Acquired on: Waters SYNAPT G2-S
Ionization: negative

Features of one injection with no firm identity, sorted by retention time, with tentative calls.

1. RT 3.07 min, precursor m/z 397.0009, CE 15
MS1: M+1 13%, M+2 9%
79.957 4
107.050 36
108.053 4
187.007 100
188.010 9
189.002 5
Ranked ion formulas (unconfirmed): C11H13N2O10S2- 0.30; C13H10N4O7PS- 0.14.

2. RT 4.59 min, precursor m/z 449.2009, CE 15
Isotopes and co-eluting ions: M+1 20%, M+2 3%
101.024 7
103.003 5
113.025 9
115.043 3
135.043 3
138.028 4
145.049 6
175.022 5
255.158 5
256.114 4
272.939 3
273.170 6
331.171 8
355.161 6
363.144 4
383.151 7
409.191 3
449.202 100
Neutral losses: C6H8O6 to 273.170.

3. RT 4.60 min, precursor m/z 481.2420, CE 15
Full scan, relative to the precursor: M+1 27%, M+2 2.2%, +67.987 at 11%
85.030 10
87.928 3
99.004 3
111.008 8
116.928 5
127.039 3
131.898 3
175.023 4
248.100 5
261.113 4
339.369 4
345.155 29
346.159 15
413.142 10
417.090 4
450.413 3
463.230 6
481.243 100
Neutral losses: H2O to 463.230. Ranked ion formulas (unconfirmed): C20H37N2O11- 0.17; C27H31F2N4O2- 0.13.

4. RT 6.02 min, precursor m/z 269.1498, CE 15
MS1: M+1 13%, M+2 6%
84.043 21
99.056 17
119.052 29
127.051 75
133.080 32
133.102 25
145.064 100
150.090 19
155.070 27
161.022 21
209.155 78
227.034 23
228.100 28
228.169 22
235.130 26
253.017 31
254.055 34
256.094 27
The ion is C13H21N2O4-. This scan alone may not settle the call. Some main peaks are unassigned, so the spectrum may be mixed.

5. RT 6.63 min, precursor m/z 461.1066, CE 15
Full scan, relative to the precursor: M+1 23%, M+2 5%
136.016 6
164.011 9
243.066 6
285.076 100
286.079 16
C22H21O11-; most likely C22H22O11 as [M-H]-. No structure assigned.
Peak assignments: 285.076 = C16H13O5- | 243.066 = C14H11O4-
Structure candidates for C22H22O11 [M-H]-, most likely first: COc1ccc(C2CC(=O)c3c(O)cc(OC4OC(C(=O)O)C(O)C(O)C4O)cc3O2)cc1 (in silico): 0.09 | Cc1ccc(C2CC(=O)c3c(O)cc(O)cc3O2)cc1OC1OC(C(=O)O)C(O)C(O)C1O: 0.04 | not listed: 0.87

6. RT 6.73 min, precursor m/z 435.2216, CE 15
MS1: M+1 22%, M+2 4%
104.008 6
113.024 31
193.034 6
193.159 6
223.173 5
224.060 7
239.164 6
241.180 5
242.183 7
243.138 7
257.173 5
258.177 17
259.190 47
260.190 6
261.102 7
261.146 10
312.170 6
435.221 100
Neutral losses: C6H8O6 to 259.190.
